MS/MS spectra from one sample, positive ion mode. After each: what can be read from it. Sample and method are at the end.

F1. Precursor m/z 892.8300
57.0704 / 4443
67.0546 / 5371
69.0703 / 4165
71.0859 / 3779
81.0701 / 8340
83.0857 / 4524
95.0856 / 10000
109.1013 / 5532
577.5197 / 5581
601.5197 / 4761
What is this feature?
Low-mass fragments fit 109.1013 C8H13+, 95.0856 C7H11+, 81.0701 C6H9+. Formula: undetermined. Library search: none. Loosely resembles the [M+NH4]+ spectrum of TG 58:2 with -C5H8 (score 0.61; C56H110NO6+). tR 7.5 min.

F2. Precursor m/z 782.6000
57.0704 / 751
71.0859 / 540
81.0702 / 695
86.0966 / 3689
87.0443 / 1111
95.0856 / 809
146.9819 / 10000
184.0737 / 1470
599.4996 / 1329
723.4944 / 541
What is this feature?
Low-mass fragments fit 95.0856 C7H11+, 87.0443 C4H7O2+, 86.0966 C5H12N+. Formula: undetermined. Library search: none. tR 7.5 min.

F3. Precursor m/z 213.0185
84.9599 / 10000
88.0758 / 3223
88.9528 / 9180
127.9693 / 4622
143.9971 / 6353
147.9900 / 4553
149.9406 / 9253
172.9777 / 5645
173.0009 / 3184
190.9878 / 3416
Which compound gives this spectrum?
Reads as inorganic or metal-containing ion. tR 8.0 min.

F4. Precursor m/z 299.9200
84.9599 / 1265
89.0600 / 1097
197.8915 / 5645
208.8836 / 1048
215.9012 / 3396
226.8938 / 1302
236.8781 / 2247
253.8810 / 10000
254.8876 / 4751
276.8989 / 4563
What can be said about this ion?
Reads as inorganic or metal-containing ion. tR 8.0 min.

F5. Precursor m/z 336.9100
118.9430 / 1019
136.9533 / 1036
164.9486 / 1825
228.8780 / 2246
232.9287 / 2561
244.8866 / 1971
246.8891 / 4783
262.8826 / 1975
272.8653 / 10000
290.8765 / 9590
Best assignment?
Reads as inorganic or metal-containing ion. tR 7.9 min.

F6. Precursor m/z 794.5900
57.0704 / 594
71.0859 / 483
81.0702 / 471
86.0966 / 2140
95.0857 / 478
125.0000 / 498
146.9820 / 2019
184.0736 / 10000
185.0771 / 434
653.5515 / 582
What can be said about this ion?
Assigned ions: 184.0736 C5H15NO4P+, 86.0966 C5H12N+, 57.0704 C4H9+. Tentatively the lipid PC O-34:1;O3 (C42H84NO10P, [M+H]+). tR 7.7 min.

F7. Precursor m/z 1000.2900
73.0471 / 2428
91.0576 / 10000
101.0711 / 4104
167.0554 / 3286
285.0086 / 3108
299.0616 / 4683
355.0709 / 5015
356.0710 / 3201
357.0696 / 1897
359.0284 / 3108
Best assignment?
Reads as siloxane background ion. tR 7.6 min.

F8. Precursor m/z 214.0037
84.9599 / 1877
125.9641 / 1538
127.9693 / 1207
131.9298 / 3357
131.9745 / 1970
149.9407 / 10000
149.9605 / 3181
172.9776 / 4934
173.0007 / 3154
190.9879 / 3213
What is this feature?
Reads as inorganic or metal-containing ion. tR 8.0 min.

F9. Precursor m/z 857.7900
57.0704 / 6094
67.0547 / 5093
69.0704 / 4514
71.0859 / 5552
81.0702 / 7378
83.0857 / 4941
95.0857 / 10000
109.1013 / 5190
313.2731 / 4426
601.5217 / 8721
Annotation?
Low-mass fragments fit 95.0857 C7H11+, 81.0702 C6H9+, 57.0704 C4H9+. Formula: undetermined. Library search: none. tR 7.6 min.

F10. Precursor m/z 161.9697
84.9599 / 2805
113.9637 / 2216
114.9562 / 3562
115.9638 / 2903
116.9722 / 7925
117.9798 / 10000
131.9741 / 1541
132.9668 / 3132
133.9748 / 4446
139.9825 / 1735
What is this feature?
Reads as inorganic or metal-containing ion. tR 8.6 min.

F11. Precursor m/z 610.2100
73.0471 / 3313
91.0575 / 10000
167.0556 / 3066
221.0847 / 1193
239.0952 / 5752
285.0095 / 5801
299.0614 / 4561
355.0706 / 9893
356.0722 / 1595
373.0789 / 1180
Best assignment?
Reads as siloxane background ion. tR 7.6 min.

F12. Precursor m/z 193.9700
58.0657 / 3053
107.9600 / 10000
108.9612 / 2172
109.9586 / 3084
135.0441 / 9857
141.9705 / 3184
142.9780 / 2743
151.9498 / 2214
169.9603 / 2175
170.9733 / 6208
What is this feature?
Reads as inorganic or metal-containing ion. tR 8.3 min.

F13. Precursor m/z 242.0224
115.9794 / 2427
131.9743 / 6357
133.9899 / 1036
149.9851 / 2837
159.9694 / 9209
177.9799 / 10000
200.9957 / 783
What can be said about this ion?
Reads as inorganic or metal-containing ion. tR 8.0 min.

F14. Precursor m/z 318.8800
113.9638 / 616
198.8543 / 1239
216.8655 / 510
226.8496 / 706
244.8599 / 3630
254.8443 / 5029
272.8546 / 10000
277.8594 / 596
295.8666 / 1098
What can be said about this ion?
Reads as inorganic or metal-containing ion. tR 7.8 min.

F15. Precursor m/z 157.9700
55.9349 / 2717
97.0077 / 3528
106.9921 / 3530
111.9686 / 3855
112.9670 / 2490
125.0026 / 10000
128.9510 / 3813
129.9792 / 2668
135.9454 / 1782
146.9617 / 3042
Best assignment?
Reads as inorganic or metal-containing ion. tR 8.6 min.

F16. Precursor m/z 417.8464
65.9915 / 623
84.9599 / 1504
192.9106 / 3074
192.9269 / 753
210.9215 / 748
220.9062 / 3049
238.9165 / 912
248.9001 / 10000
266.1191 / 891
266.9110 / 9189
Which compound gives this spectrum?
Reads as inorganic or metal-containing ion. tR 8.5 min.

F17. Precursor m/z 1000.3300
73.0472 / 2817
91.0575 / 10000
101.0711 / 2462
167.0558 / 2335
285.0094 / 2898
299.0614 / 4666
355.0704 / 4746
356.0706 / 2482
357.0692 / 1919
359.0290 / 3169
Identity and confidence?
Low-mass fragments fit 101.0711 C4H9N2O+. Formula: undetermined. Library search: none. tR 7.6 min.

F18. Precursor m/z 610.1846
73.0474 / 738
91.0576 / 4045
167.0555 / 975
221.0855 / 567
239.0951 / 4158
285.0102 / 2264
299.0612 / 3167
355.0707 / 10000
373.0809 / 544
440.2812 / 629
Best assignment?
Reads as siloxane background ion. tR 8.5 min.

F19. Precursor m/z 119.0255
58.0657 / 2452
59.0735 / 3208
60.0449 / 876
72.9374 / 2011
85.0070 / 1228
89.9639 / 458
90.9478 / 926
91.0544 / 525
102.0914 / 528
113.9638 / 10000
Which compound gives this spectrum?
Formula: undetermined. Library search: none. tR 7.8 min.

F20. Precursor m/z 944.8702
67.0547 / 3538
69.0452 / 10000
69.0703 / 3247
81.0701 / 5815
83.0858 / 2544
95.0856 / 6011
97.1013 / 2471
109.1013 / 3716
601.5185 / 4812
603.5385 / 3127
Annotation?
Low-mass fragments fit 95.0856 C7H11+, 81.0701 C6H9+, 69.0452 C3H5N2+. Formula: undetermined. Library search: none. tR 7.5 min.

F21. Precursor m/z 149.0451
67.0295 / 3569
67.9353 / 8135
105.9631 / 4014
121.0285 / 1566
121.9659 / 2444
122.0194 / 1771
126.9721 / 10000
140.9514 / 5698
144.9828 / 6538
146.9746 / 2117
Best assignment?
Low-mass fragments fit 67.0295 C3H3N2+. Formula: undetermined. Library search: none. tR 8.6 min.

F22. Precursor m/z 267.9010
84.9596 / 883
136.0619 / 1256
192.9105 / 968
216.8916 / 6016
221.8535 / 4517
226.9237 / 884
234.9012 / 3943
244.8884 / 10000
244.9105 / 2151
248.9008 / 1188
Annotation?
Reads as inorganic or metal-containing ion. tR 8.3 min.

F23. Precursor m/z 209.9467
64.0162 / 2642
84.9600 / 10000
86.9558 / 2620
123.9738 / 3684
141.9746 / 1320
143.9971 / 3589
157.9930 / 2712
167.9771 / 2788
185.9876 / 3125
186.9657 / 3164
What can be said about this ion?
Reads as inorganic or metal-containing ion. tR 8.4 min.

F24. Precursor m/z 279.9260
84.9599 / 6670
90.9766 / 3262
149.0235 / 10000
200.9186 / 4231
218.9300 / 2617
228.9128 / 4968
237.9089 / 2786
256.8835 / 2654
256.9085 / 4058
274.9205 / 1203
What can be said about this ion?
Reads as inorganic or metal-containing ion. tR 8.4 min.

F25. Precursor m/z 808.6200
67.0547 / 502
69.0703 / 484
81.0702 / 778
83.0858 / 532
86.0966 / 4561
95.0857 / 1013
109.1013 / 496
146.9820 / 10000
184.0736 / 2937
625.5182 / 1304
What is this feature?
Assigned ions: 146.9820 C2H5NaO4P+, 95.0857 C7H11+, 86.0966 C5H12N+, 81.0702 C6H9+. Tentative composition C45H88NNaO7P+. tR 7.7 min.

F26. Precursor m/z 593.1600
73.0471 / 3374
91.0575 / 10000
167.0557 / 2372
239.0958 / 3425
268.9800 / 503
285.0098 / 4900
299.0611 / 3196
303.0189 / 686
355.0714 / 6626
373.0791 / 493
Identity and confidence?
Reads as siloxane background ion. tR 8.5 min.

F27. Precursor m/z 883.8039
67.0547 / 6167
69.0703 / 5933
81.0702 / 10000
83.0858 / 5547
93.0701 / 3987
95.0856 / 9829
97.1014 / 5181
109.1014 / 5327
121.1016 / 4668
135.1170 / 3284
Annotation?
Low-mass fragments fit 95.0856 C7H11+, 81.0702 C6H9+, 67.0547 C5H7+. Formula: undetermined. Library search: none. tR 7.6 min.

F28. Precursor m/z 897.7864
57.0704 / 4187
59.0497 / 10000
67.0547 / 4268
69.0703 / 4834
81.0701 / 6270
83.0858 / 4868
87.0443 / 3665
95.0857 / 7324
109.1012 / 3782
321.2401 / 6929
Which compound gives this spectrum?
Low-mass fragments fit 95.0857 C7H11+, 81.0701 C6H9+, 59.0497 C3H7O+. Formula: undetermined. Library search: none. tR 7.5 min.

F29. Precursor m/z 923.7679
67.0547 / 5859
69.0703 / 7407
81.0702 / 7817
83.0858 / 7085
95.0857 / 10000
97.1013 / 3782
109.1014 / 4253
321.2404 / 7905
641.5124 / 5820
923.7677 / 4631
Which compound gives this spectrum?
Low-mass fragments fit 95.0857 C7H11+, 81.0702 C6H9+, 69.0703 C5H9+. Formula: undetermined. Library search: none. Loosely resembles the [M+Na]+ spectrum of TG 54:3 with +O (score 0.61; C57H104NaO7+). tR 7.6 min.

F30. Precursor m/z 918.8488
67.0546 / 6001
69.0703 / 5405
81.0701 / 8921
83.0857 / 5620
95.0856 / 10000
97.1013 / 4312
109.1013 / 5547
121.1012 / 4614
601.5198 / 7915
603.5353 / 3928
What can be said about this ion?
Low-mass fragments fit 95.0856 C7H11+, 81.0701 C6H9+, 67.0546 C5H7+. Formula: undetermined. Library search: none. tR 7.5 min.

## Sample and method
Source: Homo sapiens
Mass spectrometer: Q Exactive
Preparation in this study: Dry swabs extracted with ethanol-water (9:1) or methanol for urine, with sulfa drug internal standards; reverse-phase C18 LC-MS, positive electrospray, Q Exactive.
Method: C18 positive ESI, Q Exactive
Project: Amerindians UrbanizationGradient
